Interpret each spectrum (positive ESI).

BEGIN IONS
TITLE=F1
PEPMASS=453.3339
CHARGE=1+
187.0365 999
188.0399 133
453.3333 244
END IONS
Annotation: C28H46NaO3+; most likely C28H46O3 as [M+Na]+. No structure assigned. Another ion of the same compound would help confirm this. Observed at 376 s.
Fragment ions: 187.0365 C9H8NaO3+; 453.3333 C28H46NaO3+ (precursor)

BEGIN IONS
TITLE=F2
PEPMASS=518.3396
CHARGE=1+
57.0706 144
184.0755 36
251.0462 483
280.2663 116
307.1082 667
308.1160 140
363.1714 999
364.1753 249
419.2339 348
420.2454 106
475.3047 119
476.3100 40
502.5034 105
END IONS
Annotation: Tentative composition C30H49NO4P+. Observed at 378 s.
Fragment ions: 57.0706 C4H9+; 251.0462 C12H12O4P+; 307.1082 C16H20O4P+; 308.1160 C16H21O4P+•; 363.1714 C20H28O4P+; 419.2339 C24H36O4P+ (C6H13N lost)
Possible structures for C30H45O4P [M+NH4]+ (probability): C=COP(=O)(Oc1ccc(C(C)(C)C)cc1C(C)(C)C)Oc1ccc(C(C)(C)C)cc1C(C)(C)C (in silico) 0.18; none of these 0.82

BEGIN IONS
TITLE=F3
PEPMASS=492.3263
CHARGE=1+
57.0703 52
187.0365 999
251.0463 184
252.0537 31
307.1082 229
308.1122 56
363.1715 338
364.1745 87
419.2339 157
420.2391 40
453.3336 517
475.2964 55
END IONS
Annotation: Tentative composition C28H47NO4P+. A better scan would help confirm this. Some main peaks are unassigned, so the spectrum may be mixed. Observed at 378 s.

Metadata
Species: Homo sapiens
Instrument: Q Exactive
Preparation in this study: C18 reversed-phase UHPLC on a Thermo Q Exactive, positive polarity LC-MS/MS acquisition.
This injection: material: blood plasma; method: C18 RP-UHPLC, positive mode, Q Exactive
Study: ONR HumanStudy
